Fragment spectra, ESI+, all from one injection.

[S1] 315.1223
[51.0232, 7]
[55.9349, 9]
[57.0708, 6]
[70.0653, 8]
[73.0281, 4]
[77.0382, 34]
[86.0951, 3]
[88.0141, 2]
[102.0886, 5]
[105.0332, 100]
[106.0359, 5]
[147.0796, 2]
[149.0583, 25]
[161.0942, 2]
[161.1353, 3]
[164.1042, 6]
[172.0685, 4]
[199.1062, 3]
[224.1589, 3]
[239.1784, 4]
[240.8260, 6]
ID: [M+H]+ of C18H18O5; a weak lead is Diethylene glycol dibenzoate, O=C(OCCOCCOC(=O)c1ccccc1)c1ccccc1 or something close to it. Eluted at 1.8 min.
Candidates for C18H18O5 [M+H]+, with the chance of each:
- Diethylene glycol dibenzoate, O=C(OCCOCCOC(=O)c1ccccc1)c1ccccc1 38%
- 2-[2-(2-benzoyloxyethoxy)ethyl]benzoic acid, O=C(OCCOCCc1ccccc1C(=O)O)c1ccccc1 3%
- other 59%
Peak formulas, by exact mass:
- m/z 51.0232 C4H3+
- m/z 57.0708 C4H9+
- m/z 77.0382 C6H5+
- m/z 105.0332 C7H5O+

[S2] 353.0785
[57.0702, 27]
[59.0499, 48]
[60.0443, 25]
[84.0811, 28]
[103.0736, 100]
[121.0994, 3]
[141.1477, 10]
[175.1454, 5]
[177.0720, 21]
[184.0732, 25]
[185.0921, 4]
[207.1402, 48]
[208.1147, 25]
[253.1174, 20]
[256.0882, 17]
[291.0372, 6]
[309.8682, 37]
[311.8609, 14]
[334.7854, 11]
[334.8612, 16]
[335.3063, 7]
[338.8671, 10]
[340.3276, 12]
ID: Small ions: 84.0811 C5H10N+, 60.0443 C2H6NO+, 59.0499 C3H7O+, 57.0702 C4H9+. Often a marker: 84.0811 (lysine or pipecolate immonium); isomers are possible. Formula: undetermined. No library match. Eluted at 1.7 min.

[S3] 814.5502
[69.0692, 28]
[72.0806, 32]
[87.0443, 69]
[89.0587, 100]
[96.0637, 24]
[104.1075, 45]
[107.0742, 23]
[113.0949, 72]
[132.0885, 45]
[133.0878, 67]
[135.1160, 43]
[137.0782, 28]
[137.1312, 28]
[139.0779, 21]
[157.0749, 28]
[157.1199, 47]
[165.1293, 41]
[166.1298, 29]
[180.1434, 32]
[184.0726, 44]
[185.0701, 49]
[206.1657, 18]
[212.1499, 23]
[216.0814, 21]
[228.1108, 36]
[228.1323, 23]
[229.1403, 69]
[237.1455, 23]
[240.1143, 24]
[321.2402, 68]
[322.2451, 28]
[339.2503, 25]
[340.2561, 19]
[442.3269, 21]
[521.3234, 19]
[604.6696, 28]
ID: Small ions: 135.1160 C10H15+, 104.1075 C5H14NO+, 87.0443 C4H7O2+, 72.0806 C4H10N+, 69.0692 C5H9+. Often a marker: 104.1075 (choline); isomers are possible. Formula: undetermined. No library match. Eluted at 1.7 min.

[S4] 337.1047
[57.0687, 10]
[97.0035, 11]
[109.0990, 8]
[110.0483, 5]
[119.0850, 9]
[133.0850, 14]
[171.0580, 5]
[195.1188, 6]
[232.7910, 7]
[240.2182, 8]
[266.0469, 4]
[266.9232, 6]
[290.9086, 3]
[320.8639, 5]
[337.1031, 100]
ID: Tentative composition C18H18NaO5+. A better scan would help confirm this. Eluted at 1.8 min.

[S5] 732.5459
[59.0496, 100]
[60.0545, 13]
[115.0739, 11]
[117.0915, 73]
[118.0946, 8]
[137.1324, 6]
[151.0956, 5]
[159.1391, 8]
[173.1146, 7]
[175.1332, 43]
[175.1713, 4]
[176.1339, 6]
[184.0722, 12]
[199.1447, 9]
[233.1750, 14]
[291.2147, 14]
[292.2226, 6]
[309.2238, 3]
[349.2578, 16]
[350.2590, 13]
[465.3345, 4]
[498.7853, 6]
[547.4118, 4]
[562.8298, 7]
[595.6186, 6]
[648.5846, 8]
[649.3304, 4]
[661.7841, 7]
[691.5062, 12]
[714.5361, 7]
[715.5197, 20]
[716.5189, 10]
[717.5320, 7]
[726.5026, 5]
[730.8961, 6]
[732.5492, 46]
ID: [M+NH4]+ of C36H74O13, probably PPG (12), CC(O)COC(C)COC(C)COC(C)COC(C)COC(C)COC(C)COC(C)COC(C)COC(C)COC(C)COC(C)CO. Likely class: Organooxygen compounds. Eluted at 1.5 min.
Candidates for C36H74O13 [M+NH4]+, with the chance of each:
- PPG (12), CC(O)COC(C)COC(C)COC(C)COC(C)COC(C)COC(C)COC(C)COC(C)COC(C)COC(C)COC(C)CO 83%
- other 17%
Peak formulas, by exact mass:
- m/z 59.0496 C3H7O+
- m/z 117.0915 C6H13O2+
- m/z 137.1324 C10H17+
- m/z 151.0956 C6H15O4+
- m/z 175.1332 C9H19O3+
- m/z 233.1750 C12H25O4+
- m/z 349.2578 C18H37O6+
- m/z 350.2590 C25H34O+•
- m/z 714.5361 C36H76NO12+
- m/z 715.5197 C36H75O13+
- m/z 716.5189 C35H74NO13+
- m/z 732.5492 precursor

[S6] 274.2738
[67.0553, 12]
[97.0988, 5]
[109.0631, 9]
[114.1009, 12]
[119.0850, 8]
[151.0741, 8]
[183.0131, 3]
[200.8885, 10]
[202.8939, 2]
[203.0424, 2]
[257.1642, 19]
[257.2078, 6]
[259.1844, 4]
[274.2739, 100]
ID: The ion is C16H36NO2+. A better scan would help confirm this. Eluted at 1.9 min.

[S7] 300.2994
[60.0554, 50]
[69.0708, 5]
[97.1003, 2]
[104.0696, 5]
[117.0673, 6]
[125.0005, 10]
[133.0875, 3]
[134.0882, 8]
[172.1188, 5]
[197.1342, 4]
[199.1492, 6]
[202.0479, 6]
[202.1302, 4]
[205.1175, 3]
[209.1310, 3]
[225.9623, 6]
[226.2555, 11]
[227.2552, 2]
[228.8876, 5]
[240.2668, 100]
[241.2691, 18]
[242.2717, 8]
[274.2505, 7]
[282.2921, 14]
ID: Formula: undetermined. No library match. Eluted at 1.9 min.

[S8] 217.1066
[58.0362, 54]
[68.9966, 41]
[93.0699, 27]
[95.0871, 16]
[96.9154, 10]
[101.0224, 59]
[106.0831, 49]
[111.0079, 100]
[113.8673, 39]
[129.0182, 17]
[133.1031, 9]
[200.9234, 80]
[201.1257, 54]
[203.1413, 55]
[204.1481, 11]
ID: Small ions: 101.0224 C4H5O3+, 93.0699 C7H9+. Formula: undetermined. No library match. Eluted at 1.5 min.

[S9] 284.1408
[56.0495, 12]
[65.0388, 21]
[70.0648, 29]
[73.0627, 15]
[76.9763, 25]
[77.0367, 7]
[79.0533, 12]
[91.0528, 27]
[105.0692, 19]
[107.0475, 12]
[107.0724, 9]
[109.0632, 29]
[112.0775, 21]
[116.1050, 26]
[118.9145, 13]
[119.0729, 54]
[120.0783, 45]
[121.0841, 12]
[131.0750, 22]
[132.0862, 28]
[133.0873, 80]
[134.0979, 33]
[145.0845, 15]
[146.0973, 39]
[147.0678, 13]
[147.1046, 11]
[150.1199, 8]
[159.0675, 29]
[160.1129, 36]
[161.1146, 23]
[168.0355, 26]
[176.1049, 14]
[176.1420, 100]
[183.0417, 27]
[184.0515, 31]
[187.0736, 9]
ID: The ion is C15H23ClNO2+. Eluted at 1.6 min.

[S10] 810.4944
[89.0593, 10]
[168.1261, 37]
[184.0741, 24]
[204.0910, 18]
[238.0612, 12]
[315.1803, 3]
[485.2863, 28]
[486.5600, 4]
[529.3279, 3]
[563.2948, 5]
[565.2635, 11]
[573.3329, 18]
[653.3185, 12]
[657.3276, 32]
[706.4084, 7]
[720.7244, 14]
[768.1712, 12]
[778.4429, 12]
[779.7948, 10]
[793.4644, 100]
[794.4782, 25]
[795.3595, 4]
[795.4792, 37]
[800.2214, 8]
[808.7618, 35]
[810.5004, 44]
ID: Neutral losses: NH3 to 793.4644. Small ions: 89.0593 C4H9O2+. Formula: undetermined. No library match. Eluted at 1.6 min.

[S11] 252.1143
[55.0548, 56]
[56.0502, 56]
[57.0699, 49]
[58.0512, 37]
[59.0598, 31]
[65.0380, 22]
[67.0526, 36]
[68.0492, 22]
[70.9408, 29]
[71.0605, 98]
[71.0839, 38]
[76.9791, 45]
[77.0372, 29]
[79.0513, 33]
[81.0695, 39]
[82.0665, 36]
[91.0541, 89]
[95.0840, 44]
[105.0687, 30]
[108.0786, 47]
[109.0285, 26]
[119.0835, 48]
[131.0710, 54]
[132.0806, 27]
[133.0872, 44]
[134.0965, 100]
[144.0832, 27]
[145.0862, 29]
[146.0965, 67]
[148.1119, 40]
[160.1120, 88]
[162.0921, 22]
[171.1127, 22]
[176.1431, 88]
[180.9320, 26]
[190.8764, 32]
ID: Tentative composition C13H19NO2P+. A better scan would help confirm this. Eluted at 1.6 min.

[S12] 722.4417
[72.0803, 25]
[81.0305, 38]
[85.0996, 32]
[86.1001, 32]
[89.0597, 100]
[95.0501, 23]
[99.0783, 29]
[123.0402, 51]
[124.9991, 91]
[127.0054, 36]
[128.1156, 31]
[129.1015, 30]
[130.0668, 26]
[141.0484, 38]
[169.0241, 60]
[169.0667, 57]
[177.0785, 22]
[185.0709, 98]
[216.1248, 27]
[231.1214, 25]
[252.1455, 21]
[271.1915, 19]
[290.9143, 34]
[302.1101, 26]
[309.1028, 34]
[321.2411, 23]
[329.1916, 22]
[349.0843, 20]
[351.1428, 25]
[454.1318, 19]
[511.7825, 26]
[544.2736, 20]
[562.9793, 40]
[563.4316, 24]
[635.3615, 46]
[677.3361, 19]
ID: Small ions: 169.0241 C6H5N2O4+, 89.0597 C4H9O2+, 72.0803 C4H10N+. Often a marker: 89.0597 (polyethylene glycol unit); isomers are possible. Formula: undetermined. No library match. Eluted at 1.7 min.

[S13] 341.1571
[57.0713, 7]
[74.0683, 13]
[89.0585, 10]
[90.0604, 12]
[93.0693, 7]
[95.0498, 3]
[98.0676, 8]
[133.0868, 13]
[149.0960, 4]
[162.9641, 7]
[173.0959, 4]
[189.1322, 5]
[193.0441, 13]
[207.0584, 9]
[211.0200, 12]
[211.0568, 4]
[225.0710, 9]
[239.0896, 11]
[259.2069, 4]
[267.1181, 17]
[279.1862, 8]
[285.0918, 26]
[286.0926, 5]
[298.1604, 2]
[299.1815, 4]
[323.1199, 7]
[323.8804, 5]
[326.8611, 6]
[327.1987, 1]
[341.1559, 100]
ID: The ion is C15H26NaO7+. This ion alone may not settle the call. Eluted at 1.5 min.

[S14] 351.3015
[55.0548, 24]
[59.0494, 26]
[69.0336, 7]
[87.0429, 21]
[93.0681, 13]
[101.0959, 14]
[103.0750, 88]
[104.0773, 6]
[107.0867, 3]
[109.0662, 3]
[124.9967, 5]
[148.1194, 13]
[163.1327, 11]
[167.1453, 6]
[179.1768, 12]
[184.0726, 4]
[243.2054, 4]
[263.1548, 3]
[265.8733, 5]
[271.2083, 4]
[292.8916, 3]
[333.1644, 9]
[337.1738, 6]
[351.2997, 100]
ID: Small ions: 69.0336 C4H5O+, 59.0494 C3H7O+, 55.0548 C4H7+. Candidate ion formulas, none certain: C21H39N2O2+ 0.35. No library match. Eluted at 1.6 min.

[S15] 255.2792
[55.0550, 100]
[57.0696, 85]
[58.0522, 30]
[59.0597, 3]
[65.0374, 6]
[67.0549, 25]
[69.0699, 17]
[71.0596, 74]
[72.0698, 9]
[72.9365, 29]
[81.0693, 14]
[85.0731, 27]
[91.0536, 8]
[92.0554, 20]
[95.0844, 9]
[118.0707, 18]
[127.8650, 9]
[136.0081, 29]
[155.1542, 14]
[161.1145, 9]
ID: Candidate ion formulas, none certain: C16H35N2+ 0.51. Top candidate: [M+H]+ of C16H34N2. Assuming C16H35N2+: assigned ions: 155.1542 C9H19N2+, 81.0693 C6H9+, 71.0596 C3H7N2+, 69.0699 C5H9+, 67.0549 C5H7+, 57.0696 C4H9+, 55.0550 C4H7+. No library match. Eluted at 1.6 min.

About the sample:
Source: Tunicata
MS platform: 6545 Q-TOF LC/MS
Study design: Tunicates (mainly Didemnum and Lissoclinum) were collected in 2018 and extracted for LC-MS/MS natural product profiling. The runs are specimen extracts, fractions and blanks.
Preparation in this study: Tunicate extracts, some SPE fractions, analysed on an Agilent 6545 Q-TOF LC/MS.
Material: tunicate
Method: Agilent 6545 Q-TOF LC/MS
Project: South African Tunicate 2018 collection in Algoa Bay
